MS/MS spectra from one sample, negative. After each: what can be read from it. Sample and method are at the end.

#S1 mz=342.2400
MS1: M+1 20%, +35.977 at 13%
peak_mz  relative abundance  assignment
115.087  20  C5H11N2O-
116.071  27  C5H10NO2-
116.928  19
123.136  15
130.087  100  C6H12NO2-
288.245  15
342.240  63  C17H32N3O4- precursor
Identity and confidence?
Tentative composition C17H32N3O4-. Elutes at 7.8 min. Collision energy 35.
Structure candidates for C17H33N3O4 [M-H]-, most likely first: Val-Ile-Ile, CCC(C)C(NC(=O)C(NC(=O)C(N)C(C)C)C(C)CC)C(=O)O, p=13%; Ile-Val-Ile, CCC(C)C(N)C(=O)NC(C(=O)NC(C(=O)O)C(C)CC)C(C)C, p=5%; Ile-Val-Leu, CCC(C)C(N)C(=O)NC(C(=O)NC(CC(C)C)C(=O)O)C(C)C, p=5%; Leu-Val-Leu, CC(C)CC(N)C(=O)NC(C(=O)NC(CC(C)C)C(=O)O)C(C)C, p=4%; none of these, p=73%

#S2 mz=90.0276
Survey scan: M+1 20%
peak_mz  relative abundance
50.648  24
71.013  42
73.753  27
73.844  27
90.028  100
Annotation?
Tentative composition C3H5O3-. What was isolated is the M+1 isotope of that ion. Elutes at 7.8 min. Collision energy 35.

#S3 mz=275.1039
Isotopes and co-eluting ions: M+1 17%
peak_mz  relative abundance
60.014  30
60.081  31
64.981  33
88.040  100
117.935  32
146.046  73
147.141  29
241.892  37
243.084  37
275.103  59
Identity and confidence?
Tentative composition C14H15N2O4-. Elutes at 8.0 min. Collision energy 35.

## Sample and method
Organism: Homo sapiens
Acquired on: Thermo Fusion Tribrid Orbitrap
Sample metadata: clinical group: non-IBD control; treatment: none (non-IBD control); material: colon biopsy; sample source: Biopsy; factor: Control; chromatography: Reversed phase; ACQUITY UPLC CSH C18 (100 x 1 mm, 1.7 um)
Title: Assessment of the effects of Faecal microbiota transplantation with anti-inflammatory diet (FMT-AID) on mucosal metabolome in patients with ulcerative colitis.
